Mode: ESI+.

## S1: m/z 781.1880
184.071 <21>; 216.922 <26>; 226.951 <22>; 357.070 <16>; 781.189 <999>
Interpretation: Likely siloxane background ion. A better scan would help confirm this. (p = 0.93). RT = 628 s

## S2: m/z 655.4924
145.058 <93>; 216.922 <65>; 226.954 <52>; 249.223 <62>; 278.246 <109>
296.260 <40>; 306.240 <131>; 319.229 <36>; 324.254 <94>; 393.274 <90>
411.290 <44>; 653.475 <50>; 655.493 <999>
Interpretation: Best ion formula, uncertain: C39H68NaO6+. A better scan would help confirm this. RT = 622 s

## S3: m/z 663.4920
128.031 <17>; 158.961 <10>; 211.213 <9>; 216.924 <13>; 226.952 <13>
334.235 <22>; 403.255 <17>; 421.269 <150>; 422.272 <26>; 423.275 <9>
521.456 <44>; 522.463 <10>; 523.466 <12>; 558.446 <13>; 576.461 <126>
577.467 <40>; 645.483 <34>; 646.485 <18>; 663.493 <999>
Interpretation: [M+Na]+ of C36H68N2O7; a weak lead is Topostin D (D640), CCCCCCCCCCCCCC(CC(=O)NCC(=O)NC(CO)C(=O)O)OC(=O)CCCCCCCCCCCC(C)C or something close to it. Likely class: Carboxylic acids and derivatives. (p = 0.52). RT = 636 s.
Fragment ions: 663.493 C36H68N2NaO7+ (precursor); 645.483 C36H66N2NaO6+ (H2O lost); 522.463 C34H61NNaO+; 421.269 C21H38N2NaO5+; 403.255 C21H36N2NaO4+; 128.031 C3H7NNaO3+
Candidates for C36H68N2O7 [M+Na]+, with the chance of each: CC(C)CCCCCCCCCCCC(=O)OC(CCCCCCCCCCC(C)C)CC(=O)NCC(=O)NC(CO)C(=O)O (30%); Topostin D (D640), CCCCCCCCCCCCCC(CC(=O)NCC(=O)NC(CO)C(=O)O)OC(=O)CCCCCCCCCCCC(C)C (13%); NAGlySer 15:0/16:0, CCCCCCCCCCCCCCC(=O)OC(CCCCCCCC)CCCCCCC(=O)NCC(=O)NC(CO)C(=O)O (7%); CC(C)CCCCCCCCCCCC(CC(=O)NCC(=O)NC(CO)C(=O)O)OC(=O)CCCCCCCCCCC(C)C (in silico) (3%); other (47%)

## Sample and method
Source given for the study: food metagenome
MS platform: maXis
Method: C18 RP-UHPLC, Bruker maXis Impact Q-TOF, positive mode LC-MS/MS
Material: food and beverage
Extract: ethanol
Title: Global Foodomics dataset 3500
Tags: food
